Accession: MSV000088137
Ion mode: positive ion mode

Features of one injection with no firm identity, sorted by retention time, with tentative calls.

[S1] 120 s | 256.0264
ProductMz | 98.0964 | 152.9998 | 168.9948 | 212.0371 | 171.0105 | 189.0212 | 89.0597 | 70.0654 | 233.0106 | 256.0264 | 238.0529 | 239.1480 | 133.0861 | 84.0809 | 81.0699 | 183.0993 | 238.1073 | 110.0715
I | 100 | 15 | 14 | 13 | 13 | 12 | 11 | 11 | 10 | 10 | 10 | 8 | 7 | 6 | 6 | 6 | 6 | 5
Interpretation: Precursor loses CO2 to 212.0371. Low-mass fragments fit 81.0699 C6H9+, 70.0654 C4H8N+. No confident formula. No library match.

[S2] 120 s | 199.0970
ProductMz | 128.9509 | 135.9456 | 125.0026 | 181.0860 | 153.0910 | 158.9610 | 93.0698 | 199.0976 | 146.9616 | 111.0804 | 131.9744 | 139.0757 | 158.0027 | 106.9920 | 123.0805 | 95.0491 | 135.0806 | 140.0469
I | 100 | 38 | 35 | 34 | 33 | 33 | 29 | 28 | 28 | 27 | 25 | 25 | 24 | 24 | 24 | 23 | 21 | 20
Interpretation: Ion C10H15O4+, likely [M+H]+ of C10H14O4; structure open. Some main peaks are unassigned, so the spectrum may be mixed.

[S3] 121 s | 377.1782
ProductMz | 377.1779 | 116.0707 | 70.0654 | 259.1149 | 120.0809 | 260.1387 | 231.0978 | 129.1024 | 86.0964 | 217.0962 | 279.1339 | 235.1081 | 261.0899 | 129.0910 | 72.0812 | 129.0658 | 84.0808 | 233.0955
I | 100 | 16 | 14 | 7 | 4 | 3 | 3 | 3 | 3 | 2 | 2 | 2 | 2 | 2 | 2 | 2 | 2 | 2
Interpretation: Low-mass fragments fit 129.1024 C6H13N2O+, 129.0910 C7H13O2+, 129.0658 C5H9N2O2+, 120.0809 C8H10N+, 116.0707 C5H10NO2+, 86.0964 C5H12N+, 84.0808 C5H10N+, 72.0812 C4H10N+, 70.0654 C4H8N+. Possible markers: 120.0809 (phenylalanine immonium), 86.0964 (leucine or isoleucine immonium), 70.0654 (proline immonium). No confident formula. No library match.

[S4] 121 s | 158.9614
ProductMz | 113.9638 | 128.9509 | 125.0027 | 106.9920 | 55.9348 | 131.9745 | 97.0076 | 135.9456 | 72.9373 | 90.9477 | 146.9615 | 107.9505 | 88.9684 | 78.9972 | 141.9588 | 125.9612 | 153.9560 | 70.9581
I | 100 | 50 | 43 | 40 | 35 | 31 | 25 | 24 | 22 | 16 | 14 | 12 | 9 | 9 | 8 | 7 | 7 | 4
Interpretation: Reads as inorganic or metal-containing ion. Estimated probability 0.80.

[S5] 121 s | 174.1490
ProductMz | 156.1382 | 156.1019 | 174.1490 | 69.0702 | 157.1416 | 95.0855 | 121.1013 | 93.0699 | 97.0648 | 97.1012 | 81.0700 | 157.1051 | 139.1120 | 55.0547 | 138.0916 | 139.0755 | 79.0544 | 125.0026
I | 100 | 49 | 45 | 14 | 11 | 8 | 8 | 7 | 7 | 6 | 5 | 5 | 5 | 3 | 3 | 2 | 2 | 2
annotation | C9H18NO+ (H2O lost) | - | C9H20NO2+ (precursor) | C5H9+ (C4H11NO2 lost) | - | C7H11+ (C2H9NO2 lost) | C9H13+ (2 H2O + NH3 lost) | C7H9+ (C2H11NO2 lost) | C6H9O+ (C3H11NO lost) | C7H13+ (C2H7NO2 lost) | C6H9+ (C3H11NO2 lost) | - | C9H15O+ (H2O + NH3 lost) | - | - | - | - | -
Interpretation: Tentatively 9-aminononanoic acid, NCCCCCCCCC(=O)O (C9H19NO2, [M+H]+). Estimated probability 0.67.
Candidates for C9H19NO2 [M+H]+, with the chance of each: 9-aminononanoic acid, NCCCCCCCCC(=O)O, p=0.67; something else, p=0.33

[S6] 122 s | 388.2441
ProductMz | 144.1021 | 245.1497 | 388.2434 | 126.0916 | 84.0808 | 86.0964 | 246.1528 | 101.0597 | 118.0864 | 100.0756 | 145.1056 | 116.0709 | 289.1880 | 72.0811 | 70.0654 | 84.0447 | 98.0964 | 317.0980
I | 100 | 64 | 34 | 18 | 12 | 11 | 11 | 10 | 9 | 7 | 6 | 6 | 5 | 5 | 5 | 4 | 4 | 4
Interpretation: Low-mass fragments fit 144.1021 C7H14NO2+, 126.0916 C7H12NO+, 118.0864 C5H12NO2+, 116.0709 C5H10NO2+, 101.0597 C5H9O2+, 100.0756 C5H10NO+, 86.0964 C5H12N+, 84.0808 C5H10N+. Formula candidates: C18H34N3O6+ (79% of fragment height). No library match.

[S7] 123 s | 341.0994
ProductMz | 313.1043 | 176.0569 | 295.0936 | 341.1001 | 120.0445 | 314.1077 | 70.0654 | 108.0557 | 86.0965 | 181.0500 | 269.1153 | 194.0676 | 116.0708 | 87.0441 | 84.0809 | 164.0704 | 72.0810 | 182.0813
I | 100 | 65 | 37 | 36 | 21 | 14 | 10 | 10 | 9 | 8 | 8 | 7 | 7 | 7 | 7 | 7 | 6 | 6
annotation | C14H13N6O3+ (CO lost) | C7H6N5O+ (C8H7NO3 lost) | C14H11N6O2+ (CH2O2 lost) | C15H13N6O4+ (precursor) | C7H6NO+ | - | - | C5H6N3+ | - | - | C13H13N6O+ (C2O3 lost) | C7H8N5O2+ (C8H5NO2 lost) | - | C4H7O2+ | - | C9H10NO2+ (C6H3N5O2 lost) | - | -
Interpretation: Tentatively Nc1nc2ncc(CN(C=O)c3ccc(C(=O)O)cc3)nc2c(=O)[nH]1 (C15H12N6O4, [M+H]+). Estimated probability 0.52.
Candidates for C15H12N6O4 [M+H]+, with the chance of each: Nc1nc2ncc(CN(C=O)c3ccc(C(=O)O)cc3)nc2c(=O)[nH]1, p=0.52; Nc1nc2ncc(CNc3ccc(C(=O)C(=O)O)cc3)nc2c(=O)[nH]1, p=0.05; something else, p=0.43

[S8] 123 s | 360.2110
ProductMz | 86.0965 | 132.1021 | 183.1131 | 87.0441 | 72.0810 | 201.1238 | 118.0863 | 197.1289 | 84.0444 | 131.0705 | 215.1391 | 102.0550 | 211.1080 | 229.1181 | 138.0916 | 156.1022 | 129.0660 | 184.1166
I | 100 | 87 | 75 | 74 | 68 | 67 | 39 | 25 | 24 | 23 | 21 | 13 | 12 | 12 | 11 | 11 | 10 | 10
annotation | C5H12N+ | C6H14NO2+ | C9H15N2O2+ (C7H15NO4 lost) | C4H7O2+ | C4H10N+ | C9H17N2O3+ (C7H13NO3 lost) | C5H12NO2+ | C10H17N2O2+ (C6H13NO4 lost) | C4H6NO+ | C6H11O3+ | C10H19N2O3+ (C6H11NO3 lost) | C4H8NO2+ | C10H15N2O3+ (C6H15NO3 lost) | C10H17N2O4+ (C6H13NO2 lost) | C8H12NO+ | C8H14NO2+ | C5H9N2O2+ | -
Interpretation: Ion C16H30N3O6+, likely [M+H]+ of C16H29N3O6; structure open. Estimated probability 0.89.
Candidates for C16H29N3O6 [M+H]+, with the chance of each: Glu-Val-Leu, CC(C)CC(NC(=O)C(NC(=O)C(N)CCC(=O)O)C(C)C)C(=O)O, p=0.09; Glu-Val-Ile, CCC(C)C(NC(=O)C(NC(=O)C(N)CCC(=O)O)C(C)C)C(=O)O, p=0.03; something else, p=0.88

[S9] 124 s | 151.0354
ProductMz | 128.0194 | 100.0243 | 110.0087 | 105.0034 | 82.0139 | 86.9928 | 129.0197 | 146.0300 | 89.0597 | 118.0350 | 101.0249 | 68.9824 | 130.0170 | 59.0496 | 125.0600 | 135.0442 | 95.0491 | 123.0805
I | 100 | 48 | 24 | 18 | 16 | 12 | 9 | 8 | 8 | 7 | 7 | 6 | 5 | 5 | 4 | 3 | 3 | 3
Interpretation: Likely magnesium adduct ion: MgC5H7N2O2+. Estimated probability 0.79.

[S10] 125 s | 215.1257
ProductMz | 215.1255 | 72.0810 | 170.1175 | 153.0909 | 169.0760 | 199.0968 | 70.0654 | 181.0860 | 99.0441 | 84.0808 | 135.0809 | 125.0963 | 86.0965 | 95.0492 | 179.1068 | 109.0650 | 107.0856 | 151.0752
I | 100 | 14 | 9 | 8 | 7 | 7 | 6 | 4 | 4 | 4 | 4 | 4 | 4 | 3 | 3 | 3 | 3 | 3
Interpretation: Low-mass fragments fit 170.1175 C9H16NO2+, 86.0965 C5H12N+, 84.0808 C5H10N+, 72.0810 C4H10N+, 70.0654 C4H8N+. Possible markers: 86.0965 (leucine or isoleucine immonium), 84.0808 (lysine or pipecolate immonium), 70.0654 (proline immonium). No confident formula. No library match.

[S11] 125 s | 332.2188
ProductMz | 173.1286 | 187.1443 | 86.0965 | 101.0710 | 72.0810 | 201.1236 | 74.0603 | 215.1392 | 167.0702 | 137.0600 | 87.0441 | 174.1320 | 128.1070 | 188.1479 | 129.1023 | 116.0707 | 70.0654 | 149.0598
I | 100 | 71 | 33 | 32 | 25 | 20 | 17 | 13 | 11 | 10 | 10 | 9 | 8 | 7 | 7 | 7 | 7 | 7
annotation | C8H17N2O2+ (C7H13NO3 lost) | C9H19N2O2+ (C6H11NO3 lost) | C5H12N+ | C4H9N2O+ | C4H10N+ | C9H17N2O3+ (C6H13NO2 lost) | C3H8NO+ | C10H19N2O3+ (C5H11NO2 lost) | C9H11O3+ (C6H19N3O2 lost) | C8H9O2+ (C7H21N3O3 lost) | C4H7O2+ | - | C7H14NO+ | - | C6H13N2O+ | C5H10NO2+ | C4H8N+ | C9H9O2+ (C6H21N3O3 lost)
Interpretation: Ion C15H30N3O5+, likely [M+H]+ of C15H29N3O5; structure open. Estimated probability 0.95.
Candidates for C15H29N3O5 [M+H]+, with the chance of each: Thr-Val-Leu, CC(C)CC(NC(=O)C(NC(=O)C(N)C(C)O)C(C)C)C(=O)O, p=0.20; Thr-Val-Ile, CCC(C)C(NC(=O)C(NC(=O)C(N)C(C)O)C(C)C)C(=O)O, p=0.14; something else, p=0.66

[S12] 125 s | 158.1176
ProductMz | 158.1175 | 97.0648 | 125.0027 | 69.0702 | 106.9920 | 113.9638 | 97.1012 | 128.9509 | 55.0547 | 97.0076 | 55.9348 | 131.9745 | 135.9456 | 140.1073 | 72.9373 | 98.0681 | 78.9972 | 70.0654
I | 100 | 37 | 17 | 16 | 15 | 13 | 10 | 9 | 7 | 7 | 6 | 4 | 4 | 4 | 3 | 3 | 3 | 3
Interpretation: The ion is C8H16NO2+.

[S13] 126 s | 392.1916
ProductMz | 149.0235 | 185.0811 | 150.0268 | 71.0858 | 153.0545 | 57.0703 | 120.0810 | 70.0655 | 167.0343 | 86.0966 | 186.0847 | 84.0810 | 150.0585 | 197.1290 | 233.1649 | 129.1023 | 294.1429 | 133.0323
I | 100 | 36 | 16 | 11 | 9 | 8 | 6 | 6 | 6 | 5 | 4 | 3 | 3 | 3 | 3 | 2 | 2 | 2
annotation | C8H5O3+ | C9H13O4+ | - | C5H11+ | C8H9O3+ | C4H9+ | - | - | C8H7O4+ | - | - | - | - | - | - | - | - | -
Interpretation: Ion formula probably C17H30NO9+. Estimated probability 0.60.

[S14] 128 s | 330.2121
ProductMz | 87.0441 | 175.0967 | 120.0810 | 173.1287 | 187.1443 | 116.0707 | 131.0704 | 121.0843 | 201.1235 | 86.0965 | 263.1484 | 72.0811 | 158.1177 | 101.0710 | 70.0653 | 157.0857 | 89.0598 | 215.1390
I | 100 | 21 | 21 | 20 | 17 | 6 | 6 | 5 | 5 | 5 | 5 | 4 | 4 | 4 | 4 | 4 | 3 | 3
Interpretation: Low-mass fragments fit 173.1287 C8H17N2O2+, 120.0810 C8H10N+, 116.0707 C5H10NO2+, 87.0441 C4H7O2+, 86.0965 C5H12N+. Possible markers: 120.0810 (phenylalanine immonium). No confident formula. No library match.

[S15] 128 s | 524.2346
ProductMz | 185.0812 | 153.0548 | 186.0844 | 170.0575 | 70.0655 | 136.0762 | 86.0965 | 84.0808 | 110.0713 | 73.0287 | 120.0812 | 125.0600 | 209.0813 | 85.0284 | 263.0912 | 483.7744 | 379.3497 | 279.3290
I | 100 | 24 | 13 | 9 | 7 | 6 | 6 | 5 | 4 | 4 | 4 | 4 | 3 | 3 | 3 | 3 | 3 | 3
annotation | C9H13O4+ | C8H9O3+ | - | - | - | - | - | - | - | - | - | - | - | - | - | - | - | -
Interpretation: Ion C22H38NO13+, likely [M+NH4]+ of C22H34O13; structure open. Estimated probability 0.75.
